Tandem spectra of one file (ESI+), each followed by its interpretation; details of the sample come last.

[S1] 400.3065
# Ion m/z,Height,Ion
89.0599,44.63,
93.0700,8.82,C7H9+
95.0494,3.10,
121.0650,75.34,C8H9O+
133.0861,21.62,
147.0804,6.32,C10H11O+
165.0912,46.92,C10H13O2+
177.1123,5.10,
209.1176,11.66,C12H17O3+
233.1904,8.62,
271.1541,100.00,C14H23O5+ (piece *c1ccc(OCCOCCOCCOCCO)cc1)
277.2170,5.49,
383.2772,9.64,
-> [M+NH4]+ of C22H38O5, probably Triton X-45(n=4), CC(C)(C)CC(C)(C)c1ccc(OCCOCCOCCOCCO)cc1. Likely class: Benzene and substituted derivatives. Estimated probability 0.79. Retention time: 363 s.
Possible structures for C22H38O5 [M+NH4]+ (probability): Triton X-45(n=4), CC(C)(C)CC(C)(C)c1ccc(OCCOCCOCCOCCO)cc1, p=79%; not listed, p=21%

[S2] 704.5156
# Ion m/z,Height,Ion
85.1013,23.66,C6H13+
87.0442,11.69,C4H7O2+
89.0598,100.00,C4H9O2+
117.0910,8.11,C6H13O2+
133.0860,40.19,C6H13O3+
177.1123,11.21,C8H17O4+
229.2166,5.39,C14H29O2+
273.2426,3.49,
687.4894,3.10,
704.5154,3.81,C34H74NO13+ (precursor)
-> [M+NH4]+ of C34H70O13; a weak lead is CCCCCCCCCCOCCOCCOCCOCCOCCOCCOCCOCCOCCOCCOCCOCCO or something close to it. Estimated probability 0.54. Retention time: 350 s.
Possible structures for C34H70O13 [M+NH4]+ (probability): CCCCCCCCCCOCCOCCOCCOCCOCCOCCOCCOCCOCCOCCOCCOCCO, p=54%; not listed, p=46%

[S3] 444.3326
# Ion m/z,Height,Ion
87.0442,3.74,
89.0599,98.10,
91.0545,3.03,
93.0700,10.16,C7H9+
119.0494,3.04,
121.0649,100.00,C8H9O+
133.0860,60.99,
147.0806,17.04,C10H11O+
149.0963,3.34,
165.0912,65.33,C10H13O2+
177.1121,8.85,
209.1174,21.94,C12H17O3+
227.1278,4.20,C12H19O4+
233.1904,28.20,C16H25O+ (piece *CCOc1ccc(C(C)(C)CC(C)(C)C)cc1)
271.1537,5.06,C14H23O5+
277.2166,26.25,
315.1806,90.04,C16H27O6+ (piece *c1ccc(OCCOCCOCCOCCOCCO)cc1)
427.3062,29.93,C24H43O6+
-> [M+NH4]+ of C24H42O6, probably CC(C)(C)CC(C)(C)c1ccc(OCCOCCOCCOCCOCCO)cc1. Likely class: Benzene and substituted derivatives. Estimated probability 0.76. Retention time: 363 s.
Possible structures for C24H42O6 [M+NH4]+ (probability): CC(C)(C)CC(C)(C)c1ccc(OCCOCCOCCOCCOCCO)cc1, p=76%; not listed, p=24%

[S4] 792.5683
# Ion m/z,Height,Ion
85.1013,24.72,C6H13+
87.0442,14.38,C4H7O2+
89.0598,100.00,C4H9O2+
117.0910,9.27,C6H13O2+
133.0860,38.01,C6H13O3+
177.1122,10.14,C8H17O4+
229.2160,3.65,
-> [M+NH4]+ of C38H78O15; a weak lead is CCCCCCCCCCOCCOCCOCCOCCOCCOCCOCCOCCOCCOCCOCCOCCOCCOCCO or something close to it. Estimated probability 0.69. Retention time: 350 s.
Possible structures for C38H78O15 [M+NH4]+ (probability): CCCCCCCCCCOCCOCCOCCOCCOCCOCCOCCOCCOCCOCCOCCOCCOCCOCCO, p=69%; not listed, p=31%

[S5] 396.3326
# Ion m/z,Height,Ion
83.0857,3.10,
85.1014,24.95,C6H13+
89.0599,100.00,C4H9O2+
133.0860,39.77,C6H13O3+
177.1122,6.37,C8H17O4+
229.2161,3.89,
239.1491,10.97,C10H23O6+
379.3060,21.79,C20H43O6+
-> [M+NH4]+ of C20H42O6; a weak lead is 2-[2-[2-[2-(2-decoxyethoxy)ethoxy]ethoxy]ethoxy]ethanol, CCCCCCCCCCOCCOCCOCCOCCOCCO or something close to it. Estimated probability 0.52. Retention time: 353 s.
Possible structures for C20H42O6 [M+NH4]+ (probability): 2-[2-[2-[2-(2-decoxyethoxy)ethoxy]ethoxy]ethoxy]ethanol, CCCCCCCCCCOCCOCCOCCOCCOCCO, p=52%; CCCCC(C)CCCCOCCOCCOCCOCCOCCO, p=6%; CCCCCCC(C)CCOCCOCCOCCOCCOCCO, p=5%; CC(C)CCCCCCCOCCOCCOCCOCCOCCO, p=4%; CCCCCC(C)CCCOCCOCCOCCOCCOCCO, p=4%; not listed, p=29%

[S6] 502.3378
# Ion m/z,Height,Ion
87.0443,59.67,C4H7O2+
89.0599,44.63,C4H9O2+
99.0442,100.00,C5H7O2+
100.0473,17.99,
103.0391,75.59,C4H7O3+
121.0651,33.18,C8H9O+
131.0706,26.32,C6H11O3+
133.0863,28.64,C6H13O3+
135.0803,26.71,C9H11O+
147.0652,11.65,C6H11O4+
147.0805,16.02,C10H11O+
165.0913,25.56,C10H13O2+
179.1072,17.24,C11H15O2+
221.1183,12.34,C13H17O3+
233.1908,17.86,C16H25O+
241.1435,16.14,C13H21O4+
277.2182,17.09,
373.1831,28.49,
-> [M+NH4]+ of C26H44O8; best candidate, uncertain: CC(C)(C)CC(C)(C)c1ccc(OCCOCCOCCOCCOCCOCC(=O)O)cc1. Estimated probability 0.56. Retention time: 364 s.
Possible structures for C26H44O8 [M+NH4]+ (probability): CC(C)(C)CC(C)(C)c1ccc(OCCOCCOCCOCCOCCOCC(=O)O)cc1, p=56%; CCCCCCCCc1ccc(OCCOCCOCCOCCOCCOCC(=O)O)cc1, p=12%; CCCCCC(C)(C)c1ccc(OCCOCCOCCOCCOCCOCC(=O)O)cc1, p=3%; not listed, p=29%

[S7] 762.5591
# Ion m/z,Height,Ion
85.1014,19.84,C6H13+
87.0443,13.18,C4H7O2+
89.0599,100.00,C4H9O2+
117.0910,8.01,C6H13O2+
133.0861,36.16,C6H13O3+
177.1124,8.56,C8H17O4+
-> Ion formula probably C37H80NO14+. Likely class: Organooxygen compounds. Estimated probability 0.60. Retention time: 369 s.
Possible structures for C37H76O14 [M+NH4]+ (probability): CCCCCCCCCCOCC(C)OCCOCCOCCOCCOCCOCCOCCOCCOCCOCCOCCOCCO (in silico), p=12%; CCCCCCCCCCCOCCOCCOCCOCCOCCOCCOCCOCCOCCOCCOCCOCCOCCO, p=3%; not listed, p=85%

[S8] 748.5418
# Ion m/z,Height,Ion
85.1013,22.23,C6H13+
87.0442,12.33,C4H7O2+
89.0598,100.00,C4H9O2+
117.0911,8.87,C6H13O2+
131.0704,3.04,
133.0860,42.19,C6H13O3+
177.1122,11.42,C8H17O4+
229.2165,5.19,C14H29O2+
273.2426,3.65,
731.5151,3.13,
748.5410,4.12,C36H78NO14+ (precursor)
-> [M+NH4]+ of C36H74O14; a weak lead is CCCCCCCCCCOCCOCCOCCOCCOCCOCCOCCOCCOCCOCCOCCOCCOCCO or something close to it. Estimated probability 0.59. Retention time: 351 s.
Possible structures for C36H74O14 [M+NH4]+ (probability): CCCCCCCCCCOCCOCCOCCOCCOCCOCCOCCOCCOCCOCCOCCOCCOCCO, p=59%; not listed, p=41%

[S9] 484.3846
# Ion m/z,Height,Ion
85.1013,23.74,C6H13+
87.0442,3.71,
89.0598,100.00,C4H9O2+
117.0910,3.59,
133.0860,41.72,C6H13O3+
177.1122,11.65,C8H17O4+
229.2165,4.75,C14H29O2+
273.2430,3.06,
327.2013,6.88,C14H31O8+
467.3578,11.25,C24H51O8+
-> [M+NH4]+ of C24H50O8; a weak lead is CCCCCCCCCCOCCOCCOCCOCCOCCOCCOCCO or something close to it. Estimated probability 0.66. Retention time: 351 s.
Possible structures for C24H50O8 [M+NH4]+ (probability): CCCCCCCCCCOCCOCCOCCOCCOCCOCCOCCO, p=66%; not listed, p=34%

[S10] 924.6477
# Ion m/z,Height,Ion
85.1013,22.19,C6H13+
87.0442,16.36,C4H7O2+
89.0598,100.00,C4H9O2+
117.0911,10.86,C6H13O2+
131.0700,3.36,
133.0859,46.53,C6H13O3+
177.1124,10.12,C8H17O4+
185.1895,3.49,
221.1376,3.27,
229.2161,3.65,
-> [M+NH4]+ of C44H90O18; a weak lead is CCCCCCCCCCOCCOCCOCCOCCOCCOCCOCCOCCOCCOCCOCCOCCOCCOCCOCCOCCOCCO or something close to it. Estimated probability 0.52. Retention time: 349 s.
Possible structures for C44H90O18 [M+NH4]+ (probability): CCCCCCCCCCOCCOCCOCCOCCOCCOCCOCCOCCOCCOCCOCCOCCOCCOCCOCCOCCOCCO, p=41%; not listed, p=59%

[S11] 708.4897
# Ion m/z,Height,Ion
87.0442,22.47,C4H7O2+
89.0598,100.00,C4H9O2+
121.0649,22.80,C8H9O+
131.0705,7.28,C6H11O3+
133.0860,55.57,C6H13O3+
135.0807,3.79,
147.0806,17.07,C10H11O+
149.0963,6.63,C10H13O+
163.1119,3.77,
165.0911,11.18,C10H13O2+
175.0964,3.54,
177.1122,14.94,C8H17O4+
233.1902,35.42,C16H25O+
259.2060,3.66,
277.2165,39.43,C18H29O2+
321.2426,4.75,C20H33O3+
691.4633,9.67,C36H67O12+
708.4913,10.75,C36H70NO12+ (precursor)
-> [M+NH4]+ of C36H66O12; best candidate, uncertain: Octoxynol-11, CC(C)(C)CC(C)(C)c1ccc(OCCOCCOCCOCCOCCOCCOCCOCCOCCOCCOCCO)cc1. Estimated probability 0.58. Retention time: 359 s.
Possible structures for C36H66O12 [M+NH4]+ (probability): Octoxynol-11, CC(C)(C)CC(C)(C)c1ccc(OCCOCCOCCOCCOCCOCCOCCOCCOCCOCCOCCO)cc1, p=58%; CCCCCCCCc1ccc(OCCOCCOCCOCCOCCOCCOCCOCCOCCOCCOCCO)cc1, p=8%; not listed, p=34%

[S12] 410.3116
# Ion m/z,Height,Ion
83.0856,3.98,
85.1013,29.83,C6H13+
87.0444,26.71,C4H7O2+
89.0598,46.14,C4H9O2+
103.0391,100.00,C4H7O3+
103.0755,61.13,C5H11O2+
121.0863,9.06,C5H13O3+
131.0705,7.70,C6H11O3+
133.0860,17.54,C6H13O3+
147.0660,6.76,C6H11O4+
147.1014,4.58,C7H15O3+
207.1229,6.77,C9H19O5+
229.2181,6.74,
235.1177,7.59,
253.1286,7.28,C10H21O7+
305.0720,3.80,
393.2812,5.87,
-> [M+NH4]+ of C20H40O7; a weak lead is 2-[2-[2-[2-(2-decoxyethoxy)ethoxy]ethoxy]ethoxy]acetic acid, CCCCCCCCCCOCCOCCOCCOCCOCC(=O)O or something close to it. Estimated probability 0.63. Retention time: 356 s.
Possible structures for C20H40O7 [M+NH4]+ (probability): 2-[2-[2-[2-(2-decoxyethoxy)ethoxy]ethoxy]ethoxy]acetic acid, CCCCCCCCCCOCCOCCOCCOCCOCC(=O)O, p=63%; not listed, p=37%

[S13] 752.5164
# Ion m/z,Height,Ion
87.0442,26.22,C4H7O2+
89.0598,100.00,C4H9O2+
121.0649,23.19,C8H9O+
131.0704,6.59,C6H11O3+
133.0860,46.66,C6H13O3+
135.0805,3.93,
147.0805,16.81,C10H11O+
149.0963,7.07,C10H13O+
163.1118,4.14,C11H15O+
165.0912,8.31,C10H13O2+
175.0968,3.29,
177.1122,10.55,C8H17O4+
177.1275,3.49,
233.1902,31.84,C16H25O+
277.2165,30.08,C18H29O2+
321.2425,4.15,C20H33O3+
735.4905,5.60,C38H71O13+
752.5169,9.08,C38H74NO13+ (precursor)
-> [M+NH4]+ of C38H70O13; best candidate, uncertain: CC(C)(C)CC(C)(C)c1ccc(OCCOCCOCCOCCOCCOCCOCCOCCOCCOCCOCCOCCO)cc1. Estimated probability 0.59. Retention time: 358 s.
Possible structures for C38H70O13 [M+NH4]+ (probability): CC(C)(C)CC(C)(C)c1ccc(OCCOCCOCCOCCOCCOCCOCCOCCOCCOCCOCCOCCO)cc1, p=59%; CCCCCCCCc1ccc(OCCOCCOCCOCCOCCOCCOCCOCCOCCOCCOCCOCCO)cc1, p=8%; not listed, p=33%

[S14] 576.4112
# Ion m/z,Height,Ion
87.0442,13.51,C4H7O2+
89.0598,100.00,C4H9O2+
93.0700,4.94,C7H9+
121.0648,39.31,C8H9O+
131.0704,4.62,C6H11O3+
133.0860,62.89,C6H13O3+
147.0804,16.77,C10H11O+
149.0961,6.06,C10H13O+
165.0911,25.15,C10H13O2+
177.1126,19.79,C8H17O4+
191.1065,4.23,C12H15O2+
209.1172,8.45,C12H17O3+
233.1902,38.21,C16H25O+
277.2165,51.56,C18H29O2+
321.2427,9.06,
447.2592,18.73,C22H39O9+
559.3842,32.84,C30H55O9+
576.4104,10.99,C30H58NO9+ (precursor)
-> [M+NH4]+ of C30H54O9; best candidate, uncertain: Anapoe-X-114, CC(C)(C)CC(C)(C)c1ccc(OCCOCCOCCOCCOCCOCCOCCOCCO)cc1. Estimated probability 0.53. Retention time: 361 s.
Possible structures for C30H54O9 [M+NH4]+ (probability): Anapoe-X-114, CC(C)(C)CC(C)(C)c1ccc(OCCOCCOCCOCCOCCOCCOCCOCCO)cc1, p=53%; CCCCCCCCc1ccc(OCCOCCOCCOCCOCCOCCOCCOCCO)cc1, p=11%; not listed, p=36%

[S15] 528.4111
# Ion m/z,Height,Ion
83.0857,3.09,
85.1014,24.95,C6H13+
87.0443,4.81,C4H7O2+
89.0599,100.00,C4H9O2+
99.1168,3.03,
117.0910,5.23,C6H13O2+
133.0860,39.14,C6H13O3+
177.1123,11.29,C8H17O4+
229.2168,4.95,C14H29O2+
273.2440,3.72,
371.2291,3.86,
511.3844,8.91,C26H55O9+
-> [M+NH4]+ of C26H54O9; probably CCCCCCCCCCOCCOCCOCCOCCOCCOCCOCCOCCO or a near isomer. Estimated probability 0.70. Retention time: 353 s.
Possible structures for C26H54O9 [M+NH4]+ (probability): CCCCCCCCCCOCCOCCOCCOCCOCCOCCOCCOCCO, p=70%; not listed, p=30%

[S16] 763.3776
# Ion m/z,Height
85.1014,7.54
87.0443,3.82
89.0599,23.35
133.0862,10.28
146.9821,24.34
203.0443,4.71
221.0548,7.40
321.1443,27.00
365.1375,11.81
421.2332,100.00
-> Low-mass fragments fit 133.0862 C6H13O3+, 89.0599 C4H9O2+, 85.1014 C6H13+. Possible markers: 89.0599 (polyethylene glycol unit). No confident formula. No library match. Retention time: 367 s.

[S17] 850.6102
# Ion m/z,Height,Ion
76.0652,4.20,
77.0498,5.26,
85.1013,18.90,C6H13+
87.0443,11.39,C4H7O2+
89.0599,100.00,C4H9O2+
91.0288,4.25,
117.0910,5.32,C6H13O2+
133.0859,40.62,C6H13O3+
177.1116,11.92,C8H17O4+
180.0273,4.94,
245.8356,4.83,
-> [M+NH4]+ of C41H84O16; a weak lead is CCCCCCCCCCCOCCOCCOCCOCCOCCOCCOCCOCCOCCOCCOCCOCCOCCOCCOCCO or something close to it. This scan alone may not settle the call. Estimated probability 0.51. Retention time: 368 s.
Possible structures for C41H84O16 [M+NH4]+ (probability): CCCCCCCCCCCOCCOCCOCCOCCOCCOCCOCCOCCOCCOCCOCCOCCOCCOCCOCCO, p=33%; not listed, p=67%

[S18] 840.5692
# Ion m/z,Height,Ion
87.0442,30.35,C4H7O2+
89.0598,100.00,C4H9O2+
119.0856,3.97,
121.0649,22.58,C8H9O+
131.0704,8.15,C6H11O3+
133.0861,60.89,C6H13O3+
135.0805,5.27,C9H11O+
147.0806,16.82,C10H11O+
149.0963,9.10,C10H13O+
165.0913,5.48,C10H13O2+
175.0961,4.30,C8H15O4+
177.1122,12.47,C8H17O4+
177.1277,3.92,
233.1903,35.38,C16H25O+
259.2071,4.59,
277.2166,31.18,C18H29O2+
823.5398,3.82,
840.5713,10.33,C42H82NO15+ (precursor)
-> Ion C42H82NO15+, likely [M+NH4]+ of C42H78O15; structure open. Estimated probability 0.73. Retention time: 357 s.
Possible structures for C42H78O15 [M+NH4]+ (probability): Triton X-100.14, CC(C)(C)CC(C)(C)c1ccc(OCCOCCOCCOCCOCCOCCOCCOCCOCCOCCOCCOCCOCCOCCO)cc1, p=30%; CCCCCCCCc1ccc(OCCOCCOCCOCCOCCOCCOCCOCCOCCOCCOCCOCCOCCOCCO)cc1, p=15%; not listed, p=55%

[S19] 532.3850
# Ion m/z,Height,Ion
87.0442,11.03,C4H7O2+
89.0598,100.00,
93.0700,4.99,C7H9+
119.0491,3.98,
121.0649,50.29,C8H9O+
133.0860,69.38,
147.0806,16.67,C10H11O+
149.0963,5.49,C10H13O+
165.0912,33.74,C10H13O2+
177.1126,17.07,
191.1068,3.82,
209.1173,14.32,C12H17O3+
233.1902,40.80,C16H25O+ (piece *CCOc1ccc(C(C)(C)CC(C)(C)C)cc1)
277.2165,50.24,C18H29O2+ (piece *CCOCCOc1ccc(C(C)(C)CC(C)(C)C)cc1)
321.2426,8.29,
403.2331,28.30,C20H35O8+ (piece *c1ccc(OCCOCCOCCOCCOCCOCCOCCO)cc1)
515.3579,35.33,C28H51O8+
532.3841,8.78,C28H54NO8+ (precursor)
-> [M+NH4]+ of C28H50O8, probably CC(C)(C)CC(C)(C)c1ccc(OCCOCCOCCOCCOCCOCCOCCO)cc1. Estimated probability 0.74. Retention time: 361 s.
Possible structures for C28H50O8 [M+NH4]+ (probability): CC(C)(C)CC(C)(C)c1ccc(OCCOCCOCCOCCOCCOCCOCCO)cc1, p=74%; not listed, p=26%

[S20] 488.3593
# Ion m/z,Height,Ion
87.0442,7.47,C4H7O2+
89.0598,100.00,
91.0543,4.12,C7H7+
93.0700,13.10,C7H9+
121.0649,77.20,C8H9O+
133.0860,52.49,
147.0805,18.84,C10H11O+
149.0963,5.12,C10H13O+
165.0912,42.11,C10H13O2+
177.1122,13.98,
209.1176,14.06,C12H17O3+
233.1902,33.84,C16H25O+ (piece *CCOc1ccc(C(C)(C)CC(C)(C)C)cc1)
271.1547,4.47,C14H23O5+
277.2165,37.77,
321.2416,4.25,
359.2068,51.56,C18H31O7+ (piece *c1ccc(OCCOCCOCCOCCOCCOCCO)cc1)
471.3320,35.45,C26H47O7+
488.3577,4.97,C26H50NO7+ (precursor)
-> [M+NH4]+ of C26H46O7, probably CC(C)(C)CC(C)(C)c1ccc(OCCOCCOCCOCCOCCOCCO)cc1. Likely class: Benzene and substituted derivatives. Estimated probability 0.78. Retention time: 362 s.
Possible structures for C26H46O7 [M+NH4]+ (probability): CC(C)(C)CC(C)(C)c1ccc(OCCOCCOCCOCCOCCOCCO)cc1, p=78%; not listed, p=22%

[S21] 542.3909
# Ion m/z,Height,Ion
83.0856,4.35,C6H11+
85.1014,26.49,C6H13+
87.0442,21.84,C4H7O2+
89.0599,68.80,C4H9O2+
103.0391,100.00,C4H7O3+
103.0756,12.25,C5H11O2+
117.0908,4.50,C6H13O2+
131.0705,7.03,C6H11O3+
133.0860,23.41,C6H13O3+
141.1641,3.25,
147.0655,5.45,C6H11O4+
177.1124,4.75,C8H17O4+
185.1898,3.04,
207.1228,4.04,C9H19O5+
229.2167,6.27,C14H29O2+
235.1169,4.52,C10H19O6+
273.2421,3.51,
-> [M+NH4]+ of C26H52O10; a weak lead is CCCCCCCCCCOCCOCCOCCOCCOCCOCCOCCOCC(=O)O or something close to it. Estimated probability 0.60. Retention time: 355 s.
Possible structures for C26H52O10 [M+NH4]+ (probability): CCCCCCCCCCOCCOCCOCCOCCOCCOCCOCCOCC(=O)O, p=60%; not listed, p=40%

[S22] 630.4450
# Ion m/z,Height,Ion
83.0858,6.14,C6H11+
85.1013,32.57,C6H13+
87.0442,21.57,C4H7O2+
89.0598,91.02,C4H9O2+
97.1015,6.63,C7H13+
103.0391,100.00,C4H7O3+
103.0755,13.09,C5H11O2+
117.0913,10.60,C6H13O2+
125.0962,5.11,C8H13O+
131.0704,9.81,C6H11O3+
133.0863,28.03,C6H13O3+
147.0653,6.47,C6H11O4+
177.1127,10.62,C8H17O4+
613.4087,7.49,
-> [M+NH4]+ of C30H60O12; a weak lead is CCCCCCCCCCOCCOCCOCCOCCOCCOCCOCCOCCOCCOCC(=O)O or something close to it. Estimated probability 0.67. Retention time: 355 s.
Possible structures for C30H60O12 [M+NH4]+ (probability): CCCCCCCCCCOCCOCCOCCOCCOCCOCCOCCOCCOCCOCC(=O)O, p=67%; not listed, p=33%

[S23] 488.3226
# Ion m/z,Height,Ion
81.0701,7.81,C6H9+
83.0860,6.34,C6H11+
91.0543,36.82,C7H7+
93.0700,100.00,C7H9+
95.0493,15.95,C6H7O+
101.0603,7.89,C5H9O2+
109.0663,5.65,
111.0806,14.04,C7H11O+
125.0965,8.92,C8H13O+
163.1121,6.52,C11H15O+
435.8362,6.74,
-> Ion formula probably C25H46NO8+. Another ion of the same compound would help confirm this. Estimated probability 0.53. Retention time: 343 s.

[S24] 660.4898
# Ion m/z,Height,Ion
83.0857,3.52,
85.1013,23.89,C6H13+
87.0442,8.69,C4H7O2+
89.0598,100.00,C4H9O2+
117.0911,7.48,C6H13O2+
133.0860,40.53,C6H13O3+
177.1122,10.66,C8H17O4+
229.2164,4.95,C14H29O2+
273.2425,3.14,
643.4624,3.63,
-> [M+NH4]+ of C32H66O12; a weak lead is CCCCCCCCCCOCCOCCOCCOCCOCCOCCOCCOCCOCCOCCOCCO or something close to it. Estimated probability 0.59. Retention time: 350 s.
Possible structures for C32H66O12 [M+NH4]+ (probability): CCCCCCCCCCOCCOCCOCCOCCOCCOCCOCCOCCOCCOCCOCCO, p=59%; not listed, p=41%

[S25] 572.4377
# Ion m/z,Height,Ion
85.1014,25.83,C6H13+
87.0442,7.38,C4H7O2+
89.0599,100.00,C4H9O2+
117.0909,5.46,C6H13O2+
133.0861,40.89,C6H13O3+
177.1122,11.08,C8H17O4+
229.2163,5.05,C14H29O2+
273.2425,3.76,
555.4120,6.19,C28H59O10+
-> [M+NH4]+ of C28H58O10; a weak lead is CCCCCCCCCCOCCOCCOCCOCCOCCOCCOCCOCCOCCO or something close to it. Likely class: Organooxygen compounds. Estimated probability 0.52. Retention time: 353 s.
Possible structures for C28H58O10 [M+NH4]+ (probability): CCCCCCCCCCOCCOCCOCCOCCOCCOCCOCCOCCOCCO, p=52%; CC(C)CCCCCCCOCCOCCOCCOCCOCCOCCOCCOCCOCCO, p=4%; not listed, p=44%

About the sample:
Organism listed for the study: Homo sapiens
Mass spectrometer: Q Exactive
Study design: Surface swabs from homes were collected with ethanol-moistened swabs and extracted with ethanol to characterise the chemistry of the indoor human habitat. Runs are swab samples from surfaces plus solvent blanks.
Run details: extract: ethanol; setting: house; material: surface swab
Study: Homechem LCMS data
